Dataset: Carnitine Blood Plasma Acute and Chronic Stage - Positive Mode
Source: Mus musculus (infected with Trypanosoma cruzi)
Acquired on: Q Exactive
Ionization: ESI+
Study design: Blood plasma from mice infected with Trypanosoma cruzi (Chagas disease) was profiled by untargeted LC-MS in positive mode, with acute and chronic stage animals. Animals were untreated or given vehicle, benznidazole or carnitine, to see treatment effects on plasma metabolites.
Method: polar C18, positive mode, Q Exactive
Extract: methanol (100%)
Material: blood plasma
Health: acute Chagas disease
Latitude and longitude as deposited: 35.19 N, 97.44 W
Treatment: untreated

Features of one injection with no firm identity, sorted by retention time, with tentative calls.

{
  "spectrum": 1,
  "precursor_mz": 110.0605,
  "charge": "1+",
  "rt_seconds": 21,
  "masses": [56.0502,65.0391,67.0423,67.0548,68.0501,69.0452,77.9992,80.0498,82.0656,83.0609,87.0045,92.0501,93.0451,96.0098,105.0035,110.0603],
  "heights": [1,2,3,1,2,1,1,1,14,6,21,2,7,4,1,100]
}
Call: C6H8NO+; most likely C6H7NO as [M+H]+. No structure assigned.

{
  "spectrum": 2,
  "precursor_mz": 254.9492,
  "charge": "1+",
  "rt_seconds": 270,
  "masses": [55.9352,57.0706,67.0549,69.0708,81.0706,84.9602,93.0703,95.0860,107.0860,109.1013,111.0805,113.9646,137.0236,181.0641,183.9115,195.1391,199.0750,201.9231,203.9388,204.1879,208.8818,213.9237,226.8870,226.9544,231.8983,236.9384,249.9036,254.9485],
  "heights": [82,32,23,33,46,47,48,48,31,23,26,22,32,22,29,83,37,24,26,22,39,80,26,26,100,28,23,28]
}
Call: Likely iron adduct ion: FeC4H9NO6S+. This scan alone may not settle the call. (p = 0.75)

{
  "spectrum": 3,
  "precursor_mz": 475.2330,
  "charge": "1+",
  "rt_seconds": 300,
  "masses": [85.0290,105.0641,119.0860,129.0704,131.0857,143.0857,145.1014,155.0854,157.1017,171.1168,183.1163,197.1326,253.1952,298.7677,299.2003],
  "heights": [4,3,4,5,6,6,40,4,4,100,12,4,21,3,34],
  "ion": ["","","","C10H9+","C10H11+","C11H11+","C11H13+","","","C13H15+","","","C19H25+","","C20H27O2+ (C6H8O6 lost)"]
}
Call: C26H35O8+; most likely C26H34O8 as [M+H]+. No structure assigned. (p = 0.89)

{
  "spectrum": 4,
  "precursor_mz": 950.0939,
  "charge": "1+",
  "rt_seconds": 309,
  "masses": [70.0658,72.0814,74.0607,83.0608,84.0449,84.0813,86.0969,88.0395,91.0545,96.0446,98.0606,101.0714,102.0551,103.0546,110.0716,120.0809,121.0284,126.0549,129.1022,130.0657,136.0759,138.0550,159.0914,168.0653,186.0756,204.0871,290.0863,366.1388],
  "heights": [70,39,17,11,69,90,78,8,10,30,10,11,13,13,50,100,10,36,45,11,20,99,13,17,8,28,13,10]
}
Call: Fragments with one fitting formula: 136.0759 C8H10NO+, 130.0657 C9H8N+, 120.0809 C8H10N+, 110.0716 C5H8N3+, 103.0546 C8H7+, 102.0551 C4H8NO2+, 101.0714 C4H9N2O+, 98.0606 C5H8NO+, 96.0446 C5H6NO+, 91.0545 C7H7+, 88.0395 C3H6NO2+, 86.0969 C5H12N+, 84.0813 C5H10N+, 84.0449 C4H6NO+, 83.0608 C4H7N2+, 74.0607 C3H8NO+, 72.0814 C4H10N+, 70.0658 C4H8N+. Commonly read as 136.0759 (tyrosine immonium), 120.0809 (phenylalanine immonium), 110.0716 (histidine immonium), though other structures fit.

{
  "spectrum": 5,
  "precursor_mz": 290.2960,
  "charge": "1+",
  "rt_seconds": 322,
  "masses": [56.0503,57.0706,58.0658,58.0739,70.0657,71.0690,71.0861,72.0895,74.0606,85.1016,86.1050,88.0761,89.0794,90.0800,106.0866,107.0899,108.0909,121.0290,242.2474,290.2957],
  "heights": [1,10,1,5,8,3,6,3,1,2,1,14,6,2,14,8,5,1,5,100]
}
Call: Fragments with one fitting formula: 88.0761 C4H10NO+, 85.1016 C6H13+, 71.0861 C5H11+, 70.0657 C4H8N+, 57.0706 C4H9+, 56.0503 C3H6N+. Commonly read as 70.0657 (proline immonium), though other structures fit.

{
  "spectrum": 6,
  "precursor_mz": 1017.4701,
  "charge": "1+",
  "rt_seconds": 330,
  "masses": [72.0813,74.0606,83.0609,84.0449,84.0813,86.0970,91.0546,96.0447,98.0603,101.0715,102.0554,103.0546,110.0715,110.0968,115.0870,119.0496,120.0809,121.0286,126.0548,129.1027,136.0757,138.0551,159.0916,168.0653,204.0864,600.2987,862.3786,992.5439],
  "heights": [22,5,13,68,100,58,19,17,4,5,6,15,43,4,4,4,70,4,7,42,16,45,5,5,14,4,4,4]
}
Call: Fragments with one fitting formula: 138.0551 C7H8NO2+, 129.1027 C6H13N2O+, 120.0809 C8H10N+, 110.0715 C5H8N3+, 103.0546 C8H7+, 102.0554 C4H8NO2+, 96.0447 C5H6NO+, 91.0546 C7H7+, 86.0970 C5H12N+, 84.0813 C5H10N+, 84.0449 C4H6NO+, 83.0609 C4H7N2+, 74.0606 C3H8NO+, 72.0813 C4H10N+. Commonly read as 120.0809 (phenylalanine immonium), 110.0715 (histidine immonium), 91.0546 (benzyl or tropylium), though other structures fit.

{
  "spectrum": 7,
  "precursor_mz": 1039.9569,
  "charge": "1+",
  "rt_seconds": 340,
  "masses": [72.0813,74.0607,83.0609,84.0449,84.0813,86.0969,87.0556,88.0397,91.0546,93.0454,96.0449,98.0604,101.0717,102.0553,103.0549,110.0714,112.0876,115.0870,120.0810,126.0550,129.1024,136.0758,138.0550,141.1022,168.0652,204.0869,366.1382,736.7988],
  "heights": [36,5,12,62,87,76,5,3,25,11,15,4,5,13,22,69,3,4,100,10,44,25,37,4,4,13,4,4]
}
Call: Fragments with one fitting formula: 120.0810 C8H10N+, 110.0714 C5H8N3+, 103.0549 C8H7+, 102.0553 C4H8NO2+, 101.0717 C4H9N2O+, 96.0449 C5H6NO+, 93.0454 C5H5N2+, 91.0546 C7H7+, 87.0556 C3H7N2O+, 86.0969 C5H12N+, 84.0813 C5H10N+, 84.0449 C4H6NO+, 83.0609 C4H7N2+, 74.0607 C3H8NO+, 72.0813 C4H10N+. Commonly read as 120.0810 (phenylalanine immonium), 110.0714 (histidine immonium), 91.0546 (benzyl or tropylium), though other structures fit.

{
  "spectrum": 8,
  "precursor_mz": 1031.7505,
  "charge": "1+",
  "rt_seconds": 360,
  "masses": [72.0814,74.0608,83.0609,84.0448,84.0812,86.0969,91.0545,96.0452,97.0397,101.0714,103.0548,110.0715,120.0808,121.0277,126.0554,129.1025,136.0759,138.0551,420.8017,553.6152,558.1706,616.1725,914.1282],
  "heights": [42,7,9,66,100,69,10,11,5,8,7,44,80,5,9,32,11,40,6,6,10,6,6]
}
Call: Fragments with one fitting formula: 136.0759 C8H10NO+, 129.1025 C6H13N2O+, 126.0554 C6H8NO2+, 120.0808 C8H10N+, 110.0715 C5H8N3+, 103.0548 C8H7+, 101.0714 C4H9N2O+, 96.0452 C5H6NO+, 91.0545 C7H7+, 86.0969 C5H12N+, 84.0812 C5H10N+, 84.0448 C4H6NO+, 83.0609 C4H7N2+, 74.0608 C3H8NO+, 72.0814 C4H10N+. Commonly read as 120.0808 (phenylalanine immonium), 110.0715 (histidine immonium), 86.0969 (leucine or isoleucine immonium), though other structures fit.
